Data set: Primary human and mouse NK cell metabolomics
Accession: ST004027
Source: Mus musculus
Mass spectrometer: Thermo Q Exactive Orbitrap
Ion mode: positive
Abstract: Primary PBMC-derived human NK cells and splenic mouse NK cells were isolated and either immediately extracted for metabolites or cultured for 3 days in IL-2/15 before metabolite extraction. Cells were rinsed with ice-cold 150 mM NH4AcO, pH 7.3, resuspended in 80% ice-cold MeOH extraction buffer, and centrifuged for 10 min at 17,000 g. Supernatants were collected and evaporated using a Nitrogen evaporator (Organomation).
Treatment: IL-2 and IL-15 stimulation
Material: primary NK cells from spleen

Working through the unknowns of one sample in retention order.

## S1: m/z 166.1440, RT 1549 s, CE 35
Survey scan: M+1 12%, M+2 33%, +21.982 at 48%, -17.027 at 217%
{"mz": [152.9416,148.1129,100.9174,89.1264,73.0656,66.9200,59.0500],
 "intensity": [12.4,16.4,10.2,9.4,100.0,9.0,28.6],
 "annotation": ["","","","","C4H9O+","","C3H7O+"]}
Call: Best ion formula, uncertain: C7H20NO3+.

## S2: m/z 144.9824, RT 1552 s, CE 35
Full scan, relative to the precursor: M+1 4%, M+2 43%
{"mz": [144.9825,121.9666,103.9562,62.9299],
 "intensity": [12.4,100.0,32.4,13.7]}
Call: Reads as inorganic or metal-containing ion.

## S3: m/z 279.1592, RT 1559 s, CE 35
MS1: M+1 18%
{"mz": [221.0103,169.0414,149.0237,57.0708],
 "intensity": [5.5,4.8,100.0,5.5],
 "annotation": ["","","C8H5O3+","C4H9+"]}
Call: C16H23O4+; most likely C16H22O4 as [M+H]+. No structure assigned.
Candidates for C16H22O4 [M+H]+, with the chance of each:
- Dibutyl phthalate, CCCCOC(=O)c1ccccc1C(=O)OCCCC: 0.30
- Diisobutyl phthalate, CC(C)COC(=O)c1ccccc1C(=O)OCC(C)C: 0.12
- MEHP, CCCCC(CC)COC(=O)c1ccccc1C(=O)O: 0.06
- Octyl hydrogen phthalate, CCCCCCCCOC(=O)c1ccccc1C(=O)O: 0.03
- none of these: 0.49

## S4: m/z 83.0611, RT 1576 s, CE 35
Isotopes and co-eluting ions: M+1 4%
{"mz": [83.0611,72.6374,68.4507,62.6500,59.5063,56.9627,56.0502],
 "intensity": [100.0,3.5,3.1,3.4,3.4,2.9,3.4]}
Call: Best ion formula, uncertain: C4H7N2+.

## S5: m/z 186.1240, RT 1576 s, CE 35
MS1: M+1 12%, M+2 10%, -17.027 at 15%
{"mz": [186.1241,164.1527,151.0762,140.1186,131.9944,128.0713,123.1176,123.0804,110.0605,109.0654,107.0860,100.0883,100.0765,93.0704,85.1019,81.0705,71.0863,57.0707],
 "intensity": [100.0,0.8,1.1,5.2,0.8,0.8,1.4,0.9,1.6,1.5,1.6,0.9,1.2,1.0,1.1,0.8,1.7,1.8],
 "annotation": ["C8H16N3O2+ precursor","","","C7H14N3+","","C6H10NO2+","","","C6H8NO+","C7H9O+","","C4H10N3+","C5H10NO+","C7H9+","C6H13+","C6H9+","C5H11+","C4H9+"]}
Call: Best ion formula, uncertain: C8H16N3O2+.

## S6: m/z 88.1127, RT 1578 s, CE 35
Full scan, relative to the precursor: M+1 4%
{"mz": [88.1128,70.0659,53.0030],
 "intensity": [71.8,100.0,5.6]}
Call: Composition C5H14N+; not identified further.

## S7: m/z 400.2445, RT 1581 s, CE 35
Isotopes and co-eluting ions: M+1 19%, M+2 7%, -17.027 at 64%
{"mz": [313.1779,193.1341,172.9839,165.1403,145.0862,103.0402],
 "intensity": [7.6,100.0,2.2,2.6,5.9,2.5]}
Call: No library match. Candidate ion formulas, none certain: C19H34N3O6+ (93% of fragment height); C17H39NO7P+ (93% of fragment height).

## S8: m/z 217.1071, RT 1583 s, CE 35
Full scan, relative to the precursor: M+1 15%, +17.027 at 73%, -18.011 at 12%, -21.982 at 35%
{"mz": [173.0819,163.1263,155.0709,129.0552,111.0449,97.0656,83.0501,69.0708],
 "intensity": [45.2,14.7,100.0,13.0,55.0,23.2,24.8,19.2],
 "annotation": ["C8H13O4+","","C8H11O3+","C6H9O3+","C6H7O2+","C6H9O+","C5H7O+","C5H9+"]}
Call: [M+H]+ of C10H16O5; best candidate, uncertain: Lactone G (AA-DEG), O=C1CCCCC(=O)OCCOCCO1. A better scan would help confirm this.
Candidates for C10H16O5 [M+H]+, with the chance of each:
- Lactone G (AA-DEG), O=C1CCCCC(=O)OCCOCCO1: 0.58
- none of these: 0.42
